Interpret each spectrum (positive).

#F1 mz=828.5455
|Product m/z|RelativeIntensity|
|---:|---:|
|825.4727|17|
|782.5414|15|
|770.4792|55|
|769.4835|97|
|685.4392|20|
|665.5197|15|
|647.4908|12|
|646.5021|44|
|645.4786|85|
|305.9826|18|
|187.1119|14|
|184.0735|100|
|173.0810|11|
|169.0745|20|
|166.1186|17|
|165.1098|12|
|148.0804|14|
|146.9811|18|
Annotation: Ion formula probably C46H80NNaO8P+. A better scan would help confirm this. (p = 0.80). RT = 6.3 min.
Peak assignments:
- 146.9811: C2H5NaO4P+
- 165.1098: C7H17O4+
- 166.1186: C8H17NNaO+
- 173.0810: C8H13O4+
- 187.1119: C13H15O+
- 782.5414: C45H78NNaO6P+ loss of CH2O2

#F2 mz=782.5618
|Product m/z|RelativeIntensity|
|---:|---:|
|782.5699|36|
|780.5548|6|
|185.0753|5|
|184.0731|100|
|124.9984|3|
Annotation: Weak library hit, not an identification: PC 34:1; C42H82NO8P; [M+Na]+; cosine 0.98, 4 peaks. Formula: undetermined. RT = 6.4 min

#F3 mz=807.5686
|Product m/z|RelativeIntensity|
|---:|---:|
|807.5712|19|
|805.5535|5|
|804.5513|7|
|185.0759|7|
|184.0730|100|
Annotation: Tentatively the lipid PC 38:6 (C46H80NO8P, [M+H]+). The selected precursor is its M+1 isotope peak. (p = 0.68). RT = 6.5 min

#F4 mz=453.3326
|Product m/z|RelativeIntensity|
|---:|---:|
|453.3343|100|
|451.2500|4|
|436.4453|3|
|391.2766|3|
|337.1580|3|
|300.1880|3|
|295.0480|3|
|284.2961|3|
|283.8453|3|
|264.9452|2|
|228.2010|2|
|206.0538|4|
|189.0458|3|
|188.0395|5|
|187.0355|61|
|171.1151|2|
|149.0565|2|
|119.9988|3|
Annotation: Ion formula probably C30H45O3+. A better scan would help confirm this. RT = 6.6 min

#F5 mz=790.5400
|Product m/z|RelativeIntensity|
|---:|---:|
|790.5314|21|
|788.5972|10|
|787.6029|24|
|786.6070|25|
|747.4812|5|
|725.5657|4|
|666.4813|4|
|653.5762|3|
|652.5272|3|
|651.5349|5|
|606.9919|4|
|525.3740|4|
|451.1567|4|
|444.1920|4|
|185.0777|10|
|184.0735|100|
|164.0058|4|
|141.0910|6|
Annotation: Ion formula probably C43H78NNaO8P+. Class: Glycerophospholipids. This ion alone may not settle the call. (p = 0.82). RT = 6.6 min.
Peak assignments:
- 141.0910: C8H13O2+
- 790.5314: C43H78NNaO8P+ (precursor)

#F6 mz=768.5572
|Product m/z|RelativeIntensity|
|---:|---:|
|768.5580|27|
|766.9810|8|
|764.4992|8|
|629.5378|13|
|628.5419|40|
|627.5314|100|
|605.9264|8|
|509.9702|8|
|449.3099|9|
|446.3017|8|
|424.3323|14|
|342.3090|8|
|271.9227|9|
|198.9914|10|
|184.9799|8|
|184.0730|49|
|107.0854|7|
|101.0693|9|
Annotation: Ion formula probably C43H79NO8P+. (p = 0.82). RT = 6.7 min.
Peak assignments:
- 107.0854: C8H11+
- 446.3017: C23H45NO5P+
- 627.5314: C41H71O4+
- 768.5580: C43H79NO8P+ (precursor)

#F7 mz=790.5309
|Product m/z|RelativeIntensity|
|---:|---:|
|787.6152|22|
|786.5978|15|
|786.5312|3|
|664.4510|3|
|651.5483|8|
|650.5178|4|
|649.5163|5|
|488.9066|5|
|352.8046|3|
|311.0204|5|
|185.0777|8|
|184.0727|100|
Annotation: Ion formula probably C45H77NO8P+. RT = 6.7 min.
Peak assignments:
- 184.0727: C5H15NO4P+
- 649.5163: C43H69O4+

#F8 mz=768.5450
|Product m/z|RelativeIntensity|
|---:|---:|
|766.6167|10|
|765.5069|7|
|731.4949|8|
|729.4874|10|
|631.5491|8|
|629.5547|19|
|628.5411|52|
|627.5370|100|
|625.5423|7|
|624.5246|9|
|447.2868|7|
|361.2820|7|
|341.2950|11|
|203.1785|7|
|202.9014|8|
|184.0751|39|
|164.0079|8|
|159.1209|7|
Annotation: Ion formula probably C43H79NO8P+. A better scan would help confirm this. (p = 0.71). RT = 6.7 min.
Peak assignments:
- 184.0751: C12H10NO+
- 203.1785: C15H23+
- 361.2820: C20H42O3P+
- 447.2868: C23H44O6P+
- 627.5370: C41H71O4+
- 628.5411: C37H75NO4P+

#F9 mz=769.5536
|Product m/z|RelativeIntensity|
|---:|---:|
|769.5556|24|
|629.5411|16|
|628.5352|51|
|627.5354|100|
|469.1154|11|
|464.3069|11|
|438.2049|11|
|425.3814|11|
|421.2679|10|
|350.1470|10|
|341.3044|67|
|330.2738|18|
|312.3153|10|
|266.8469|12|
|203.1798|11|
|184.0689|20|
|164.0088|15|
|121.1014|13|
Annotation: Ion formula probably C43H79NO8P+. Class: Glycerophospholipids. The selected precursor is its M+1 isotope peak. (p = 0.77). RT = 6.7 min

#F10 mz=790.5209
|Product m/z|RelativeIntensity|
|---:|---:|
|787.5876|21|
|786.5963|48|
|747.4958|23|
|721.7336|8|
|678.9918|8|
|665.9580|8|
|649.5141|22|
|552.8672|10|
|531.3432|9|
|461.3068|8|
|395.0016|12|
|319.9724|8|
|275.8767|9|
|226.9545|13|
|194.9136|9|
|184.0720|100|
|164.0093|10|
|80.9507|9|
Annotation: Ion formula probably C41H77NO11P+. (p = 0.57). RT = 7.1 min.
Peak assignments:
- 164.0093: C4H7NO4P+
- 184.0720: C5H15NO4P+
- 461.3068: C24H45O8+
- 531.3432: C28H52O7P+
- 649.5141: C36H74O7P+

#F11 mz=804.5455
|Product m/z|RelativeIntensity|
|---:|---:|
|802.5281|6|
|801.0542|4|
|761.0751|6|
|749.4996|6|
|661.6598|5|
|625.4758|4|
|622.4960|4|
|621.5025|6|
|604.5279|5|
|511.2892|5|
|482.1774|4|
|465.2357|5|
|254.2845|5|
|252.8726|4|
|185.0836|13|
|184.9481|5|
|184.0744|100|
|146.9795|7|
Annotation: Probably PC 38:7, C46H78NO8P, as [M+H]+. A better scan would help confirm this. (p = 0.83). RT = 7.2 min.
Peak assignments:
- 184.9481: C2H2O8P+
- 254.2845: C17H36N+
- 465.2357: C25H38O6P+
- 604.5279: C38H70NO4+

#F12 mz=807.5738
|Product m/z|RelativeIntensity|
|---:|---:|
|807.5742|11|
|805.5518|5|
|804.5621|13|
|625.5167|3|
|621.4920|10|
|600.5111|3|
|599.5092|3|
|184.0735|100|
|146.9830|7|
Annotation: Probably PC 38:6, C46H80NO8P, as [M+H]+. The selected precursor is its M+1 isotope peak. (p = 0.77). RT = 7.3 min

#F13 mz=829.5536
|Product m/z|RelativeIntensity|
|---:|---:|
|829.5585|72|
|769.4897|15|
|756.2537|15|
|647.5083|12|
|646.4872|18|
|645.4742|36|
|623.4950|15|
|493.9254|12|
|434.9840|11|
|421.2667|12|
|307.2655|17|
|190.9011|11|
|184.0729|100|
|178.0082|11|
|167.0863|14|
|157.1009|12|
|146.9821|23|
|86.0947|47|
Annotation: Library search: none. Formula: undetermined. By mass alone: 157.1009 C12H13+, 86.0947 C5H12N+. RT = 7.3 min

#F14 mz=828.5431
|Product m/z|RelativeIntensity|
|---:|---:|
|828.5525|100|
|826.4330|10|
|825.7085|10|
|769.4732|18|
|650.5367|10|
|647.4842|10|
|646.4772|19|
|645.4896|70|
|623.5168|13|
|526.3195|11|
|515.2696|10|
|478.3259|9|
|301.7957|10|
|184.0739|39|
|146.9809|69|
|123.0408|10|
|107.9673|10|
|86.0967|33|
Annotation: Ion formula probably C46H80NNaO8P+. A better scan would help confirm this. (p = 0.72). RT = 7.4 min.
Peak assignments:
- 86.0967: C5H12N+
- 123.0408: C5H8NaO2+
- 146.9809: C2H5NaO4P+
- 769.4732: C43H71NaO8P+ loss of C3H9N
- 828.5525: C46H80NNaO8P+ (precursor)

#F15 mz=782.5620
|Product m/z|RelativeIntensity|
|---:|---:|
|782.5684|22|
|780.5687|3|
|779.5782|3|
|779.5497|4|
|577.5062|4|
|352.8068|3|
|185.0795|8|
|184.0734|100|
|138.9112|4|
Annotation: Ion formula probably C42H82NNaO8P+. Class: Glycerophospholipids. (p = 0.68). RT = 7.4 min

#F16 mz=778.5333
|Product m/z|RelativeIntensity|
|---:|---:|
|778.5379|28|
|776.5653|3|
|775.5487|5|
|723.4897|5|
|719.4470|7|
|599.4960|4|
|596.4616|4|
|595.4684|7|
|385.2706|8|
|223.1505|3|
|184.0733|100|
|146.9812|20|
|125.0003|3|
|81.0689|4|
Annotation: Ion C44H77NO8P+, likely [M+H]+ of C44H76NO8P; structure open. (p = 0.91). RT = 7.5 min.
Peak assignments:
- 81.0689: C6H9+
- 723.4897: C41H72O8P+ loss of C3H5N
- 778.5379: C44H77NO8P+ (precursor)

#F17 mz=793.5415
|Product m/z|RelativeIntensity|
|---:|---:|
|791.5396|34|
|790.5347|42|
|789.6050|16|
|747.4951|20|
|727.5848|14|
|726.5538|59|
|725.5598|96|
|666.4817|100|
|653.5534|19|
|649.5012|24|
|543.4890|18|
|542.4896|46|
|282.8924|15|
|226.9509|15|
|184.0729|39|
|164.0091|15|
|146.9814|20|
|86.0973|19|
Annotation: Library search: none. Formula: undetermined. Mass differences fit C2H6O to 747.4951. By mass alone: 86.0973 C5H12N+. RT = 7.5 min

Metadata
Species: Homo sapiens
Mass spectrometer: maXis
Study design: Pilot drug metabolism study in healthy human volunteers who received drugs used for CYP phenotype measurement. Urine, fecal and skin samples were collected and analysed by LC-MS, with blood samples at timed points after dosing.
Data set: DrugMetabolism
